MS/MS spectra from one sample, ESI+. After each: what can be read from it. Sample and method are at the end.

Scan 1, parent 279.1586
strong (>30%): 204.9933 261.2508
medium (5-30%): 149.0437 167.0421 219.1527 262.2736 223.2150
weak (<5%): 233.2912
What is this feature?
Ion formula C16H23O4+; adduct and structure open. A better scan would help confirm this. Some main peaks are unassigned, so the spectrum may be mixed. Elutes at 44.4 min.

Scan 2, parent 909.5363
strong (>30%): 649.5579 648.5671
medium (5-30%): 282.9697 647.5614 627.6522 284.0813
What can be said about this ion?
Likely the lipid PI 38:5 (C47H81O13P, [M+Na]+). The selected precursor is its M+2 isotope peak. Estimated probability 0.78. Elutes at 45.6 min.

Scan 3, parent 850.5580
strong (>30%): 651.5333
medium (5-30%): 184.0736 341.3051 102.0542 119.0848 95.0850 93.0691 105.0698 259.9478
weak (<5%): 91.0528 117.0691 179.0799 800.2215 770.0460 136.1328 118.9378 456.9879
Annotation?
Tentatively CCC=CCC=CCC=CCC=CCC=CCC=CCCC(=O)OC(COC(=O)CCCCCCCCCCCCCCCCC)COP(=O)(O)OCCNCC(=O)O or a related isomer (C47H80NO10P, [M+H]+). Likely class: Glycerophospholipids. Estimated probability 0.63. Elutes at 51.0 min.
Fragment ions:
- m/z 93.0691 C7H9+
- m/z 95.0850 C7H11+
- m/z 102.0542 C4H8NO2+
- m/z 105.0698 C8H9+
- m/z 117.0691 C9H9+
- m/z 119.0848 C9H11+
- m/z 184.0736 C5H15NO4P+
- m/z 341.3051 C21H41O3+
Possible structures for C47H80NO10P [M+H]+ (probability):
- CCC=CCC=CCC=CCC=CCC=CCC=CCCC(=O)OC(COC(=O)CCCCCCCCCCCCCCCCC)COP(=O)(O)OCCNCC(=O)O: 63%
- other: 37%

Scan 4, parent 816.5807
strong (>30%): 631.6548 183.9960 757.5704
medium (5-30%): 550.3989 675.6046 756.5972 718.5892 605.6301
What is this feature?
Tentative composition C46H82NNaO7P+. The selected precursor is its M+2 isotope peak. Elutes at 54.9 min.

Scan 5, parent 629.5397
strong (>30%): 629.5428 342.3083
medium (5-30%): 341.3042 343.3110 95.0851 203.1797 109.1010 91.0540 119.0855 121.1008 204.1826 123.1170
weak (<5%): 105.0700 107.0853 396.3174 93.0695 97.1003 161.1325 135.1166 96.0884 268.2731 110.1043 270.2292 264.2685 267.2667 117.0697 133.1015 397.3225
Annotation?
Small ions: 161.1325 C12H17+, 135.1166 C10H15+, 133.1015 C10H13+, 123.1170 C9H15+, 121.1008 C9H13+, 119.0855 C9H11+, 117.0697 C9H9+, 109.1010 C8H13+, 107.0853 C8H11+, 105.0700 C8H9+, 95.0851 C7H11+, 93.0695 C7H9+, 91.0540 C7H7+. Often a marker: 91.0540 (benzyl or tropylium); isomers are possible. Elutes at 57.0 min.

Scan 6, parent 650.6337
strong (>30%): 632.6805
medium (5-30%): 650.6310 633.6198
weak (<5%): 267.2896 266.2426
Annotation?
Reads as inorganic or metal-containing ion. Estimated probability 0.65. Elutes at 63.1 min.

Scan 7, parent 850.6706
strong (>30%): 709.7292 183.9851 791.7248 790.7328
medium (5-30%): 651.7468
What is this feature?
Tentative composition C50H93NO7P+. A better scan would help confirm this. Elutes at 63.2 min.

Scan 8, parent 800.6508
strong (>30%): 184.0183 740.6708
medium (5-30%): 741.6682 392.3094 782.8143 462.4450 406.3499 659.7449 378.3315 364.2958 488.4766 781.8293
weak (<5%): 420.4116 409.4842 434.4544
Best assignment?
Tentative composition C46H91NO7P+. Some main peaks are unassigned, so the spectrum may be mixed. Elutes at 66.3 min.

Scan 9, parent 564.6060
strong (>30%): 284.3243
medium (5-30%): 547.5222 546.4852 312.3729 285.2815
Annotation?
Ion formula C38H78NO+; adduct and structure open. A better scan would help confirm this. Elutes at 66.9 min.

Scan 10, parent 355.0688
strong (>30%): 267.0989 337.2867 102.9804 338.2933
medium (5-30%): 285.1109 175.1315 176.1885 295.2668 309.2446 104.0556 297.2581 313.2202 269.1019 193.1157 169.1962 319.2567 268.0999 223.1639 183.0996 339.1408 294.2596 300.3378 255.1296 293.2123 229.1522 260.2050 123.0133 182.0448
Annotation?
Reads as siloxane background ion. A better scan would help confirm this. Estimated probability 0.93. Elutes at 76.7 min.

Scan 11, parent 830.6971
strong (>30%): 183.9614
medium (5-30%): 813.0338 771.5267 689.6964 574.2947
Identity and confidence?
Tentative composition C48H97NO7P+. Some main peaks are unassigned, so the spectrum may be mixed. Elutes at 77.2 min.

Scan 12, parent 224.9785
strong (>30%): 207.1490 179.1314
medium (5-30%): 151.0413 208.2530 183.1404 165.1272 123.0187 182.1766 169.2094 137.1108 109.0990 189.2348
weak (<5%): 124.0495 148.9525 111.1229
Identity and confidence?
Not annotated. Elutes at 77.4 min.

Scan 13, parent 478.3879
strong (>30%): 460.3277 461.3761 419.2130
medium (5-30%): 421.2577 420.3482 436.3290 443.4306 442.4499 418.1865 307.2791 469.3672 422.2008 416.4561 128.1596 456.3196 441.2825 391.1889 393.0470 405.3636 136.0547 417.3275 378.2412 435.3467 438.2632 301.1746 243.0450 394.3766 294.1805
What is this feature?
Tentative composition C29H52NO4+. Some main peaks are unassigned, so the spectrum may be mixed. Elutes at 78.5 min.

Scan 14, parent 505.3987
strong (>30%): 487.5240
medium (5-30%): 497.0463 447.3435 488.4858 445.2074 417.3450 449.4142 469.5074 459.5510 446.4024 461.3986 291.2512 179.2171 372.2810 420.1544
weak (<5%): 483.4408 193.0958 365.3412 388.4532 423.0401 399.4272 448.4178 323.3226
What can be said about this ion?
Tentative composition C30H53N2O4+. A better scan would help confirm this. Elutes at 79.2 min.

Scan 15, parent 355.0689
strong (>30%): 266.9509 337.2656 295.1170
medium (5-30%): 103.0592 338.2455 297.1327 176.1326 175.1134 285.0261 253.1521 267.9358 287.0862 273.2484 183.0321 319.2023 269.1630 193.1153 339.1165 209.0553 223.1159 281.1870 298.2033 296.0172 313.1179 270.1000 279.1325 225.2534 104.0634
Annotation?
Reads as siloxane background ion. A better scan would help confirm this. Estimated probability 0.93. Elutes at 79.9 min.

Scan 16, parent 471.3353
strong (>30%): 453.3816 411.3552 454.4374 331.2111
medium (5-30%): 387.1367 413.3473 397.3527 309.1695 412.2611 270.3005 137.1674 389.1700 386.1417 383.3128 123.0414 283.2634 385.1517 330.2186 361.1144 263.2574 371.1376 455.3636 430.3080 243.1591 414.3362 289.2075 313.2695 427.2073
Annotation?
Precursor loses C3H9N to 412.2611. Elutes at 83.6 min.

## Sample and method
Source: Homo sapiens
Instrument: LTQ Orbitrap Velos
Sample metadata: material: Calu-3 2B4 cells; treatment: MERS-CoV delta35 mutant infection; method: lipidomics, positive mode; time: 0 hours
Data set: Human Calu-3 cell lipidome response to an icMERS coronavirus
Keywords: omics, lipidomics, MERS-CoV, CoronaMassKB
